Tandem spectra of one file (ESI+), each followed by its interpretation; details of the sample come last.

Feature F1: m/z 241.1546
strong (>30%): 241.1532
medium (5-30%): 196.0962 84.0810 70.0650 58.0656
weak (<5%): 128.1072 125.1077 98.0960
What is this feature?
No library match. No confident formula. By mass alone: 128.1072 C7H14NO+, 125.1077 C7H13N2+, 98.0960 C6H12N+, 84.0810 C5H10N+, 70.0650 C4H8N+, 58.0656 C3H8N+. Commonly read as 84.0810 (lysine or pipecolate immonium), 70.0650 (proline immonium), though other structures fit. Observed at 9.1 min.

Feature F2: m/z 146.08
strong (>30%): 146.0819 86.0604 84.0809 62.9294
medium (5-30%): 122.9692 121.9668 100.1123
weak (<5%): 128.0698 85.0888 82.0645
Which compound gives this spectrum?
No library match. No confident formula. By mass alone: 86.0604 C4H8NO+, 84.0809 C5H10N+. Commonly read as 84.0809 (lysine or pipecolate immonium), though other structures fit. Observed at 8.9 min.

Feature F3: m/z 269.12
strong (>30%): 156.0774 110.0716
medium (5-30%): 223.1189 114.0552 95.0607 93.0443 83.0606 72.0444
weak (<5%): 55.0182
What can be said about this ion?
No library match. No confident formula. By mass alone: 110.0716 C5H8N3+. Commonly read as 110.0716 (histidine immonium), though other structures fit. Observed at 8.9 min.

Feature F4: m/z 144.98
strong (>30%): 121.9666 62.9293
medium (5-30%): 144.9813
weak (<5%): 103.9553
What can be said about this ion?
Likely inorganic or metal-containing ion. (p = 0.80). Observed at 8.9 min.

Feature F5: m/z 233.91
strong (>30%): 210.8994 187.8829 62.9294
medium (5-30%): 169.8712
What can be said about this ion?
Likely inorganic or metal-containing ion. (p = 0.80). Observed at 9.0 min.

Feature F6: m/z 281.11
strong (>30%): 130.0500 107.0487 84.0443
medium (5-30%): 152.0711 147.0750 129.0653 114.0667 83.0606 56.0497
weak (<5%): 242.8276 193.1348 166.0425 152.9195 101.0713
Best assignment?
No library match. No confident formula. By mass alone: 152.0711 C8H10NO2+, 130.0500 C5H8NO3+, 114.0667 C4H8N3O+, 107.0487 C7H7O+, 84.0443 C4H6NO+, 83.0606 C4H7N2+, 56.0497 C3H6N+. Commonly read as 84.0443 (glutamate or glutamine fragment), though other structures fit. Observed at 8.9 min.

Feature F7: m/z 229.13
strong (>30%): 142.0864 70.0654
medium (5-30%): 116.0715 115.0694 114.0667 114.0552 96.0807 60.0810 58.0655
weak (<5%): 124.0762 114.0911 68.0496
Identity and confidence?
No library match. No confident formula. By mass alone: 142.0864 C7H12NO2+, 114.0667 C4H8N3O+, 114.0552 C5H8NO2+, 96.0807 C6H10N+, 70.0654 C4H8N+, 60.0810 C3H10N+, 58.0655 C3H8N+. Commonly read as 70.0654 (proline immonium), though other structures fit. Observed at 9.1 min.

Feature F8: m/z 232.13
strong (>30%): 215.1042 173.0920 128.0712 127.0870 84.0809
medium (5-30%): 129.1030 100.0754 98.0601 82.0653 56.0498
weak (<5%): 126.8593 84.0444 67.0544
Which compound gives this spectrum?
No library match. No confident formula. By mass alone: 173.0920 C7H13N2O3+, 127.0870 C6H11N2O+, 100.0754 C5H10NO+, 98.0601 C5H8NO+, 84.0809 C5H10N+, 82.0653 C5H8N+, 56.0498 C3H6N+. Commonly read as 84.0809 (lysine or pipecolate immonium), though other structures fit. Observed at 9.1 min.

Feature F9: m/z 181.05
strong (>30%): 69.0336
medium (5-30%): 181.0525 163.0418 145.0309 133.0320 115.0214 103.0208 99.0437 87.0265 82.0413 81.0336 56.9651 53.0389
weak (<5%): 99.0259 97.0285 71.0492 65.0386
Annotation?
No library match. No confident formula. By mass alone: 99.0437 C5H7O2+, 81.0336 C5H5O+, 69.0336 C4H5O+, 53.0389 C4H5+. Observed at 9.2 min.

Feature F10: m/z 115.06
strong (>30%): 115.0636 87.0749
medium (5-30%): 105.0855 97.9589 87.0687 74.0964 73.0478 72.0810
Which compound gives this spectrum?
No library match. No confident formula. Observed at 9.2 min.

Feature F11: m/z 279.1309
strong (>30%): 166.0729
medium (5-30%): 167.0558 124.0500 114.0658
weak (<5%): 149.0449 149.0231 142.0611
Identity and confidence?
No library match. No confident formula. By mass alone: 114.0658 C4H8N3O+. Observed at 9.0 min.

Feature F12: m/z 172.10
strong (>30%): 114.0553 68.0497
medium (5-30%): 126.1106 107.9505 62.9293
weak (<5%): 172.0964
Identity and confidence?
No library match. No confident formula. Observed at 9.2 min.

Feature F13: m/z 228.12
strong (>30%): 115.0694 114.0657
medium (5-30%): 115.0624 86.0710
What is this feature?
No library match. No confident formula. By mass alone: 86.0710 C3H8N3+. Observed at 9.0 min.

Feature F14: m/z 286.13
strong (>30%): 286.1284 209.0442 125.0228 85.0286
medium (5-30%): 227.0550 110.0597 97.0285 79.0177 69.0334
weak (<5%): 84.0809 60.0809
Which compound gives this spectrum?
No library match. No confident formula. By mass alone: 110.0597 C6H8NO+, 97.0285 C5H5O2+, 85.0286 C4H5O2+, 79.0177 C5H3O+, 69.0334 C4H5O+. Commonly read as 85.0286 (the acylcarnitine marker), though other structures fit. Observed at 9.0 min.

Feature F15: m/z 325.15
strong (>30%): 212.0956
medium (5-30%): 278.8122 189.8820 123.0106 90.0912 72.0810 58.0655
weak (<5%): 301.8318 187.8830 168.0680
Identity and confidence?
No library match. No confident formula. By mass alone: 90.0912 C4H12NO+, 72.0810 C4H10N+, 58.0655 C3H8N+. Observed at 9.0 min.

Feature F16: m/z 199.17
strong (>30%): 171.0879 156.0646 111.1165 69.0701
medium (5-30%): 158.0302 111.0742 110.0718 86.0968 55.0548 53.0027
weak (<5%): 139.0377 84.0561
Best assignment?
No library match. No confident formula. By mass alone: 111.1165 C8H15+, 69.0701 C5H9+, 55.0548 C4H7+. Observed at 9.1 min.

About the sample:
Organism or sample type: Homo sapiens
Mass spectrometer: Q Exactive
Preparation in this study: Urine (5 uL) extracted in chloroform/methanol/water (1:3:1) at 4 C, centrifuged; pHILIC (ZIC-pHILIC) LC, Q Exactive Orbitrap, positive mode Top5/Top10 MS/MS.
Sample metadata: method: pHILIC, Q Exactive, positive mode MS/MS; material: urine; extract: chloroform/methanol/water (1:3:1); clinical group: resistant hypertension patients; smoking: NonSmoker
Title: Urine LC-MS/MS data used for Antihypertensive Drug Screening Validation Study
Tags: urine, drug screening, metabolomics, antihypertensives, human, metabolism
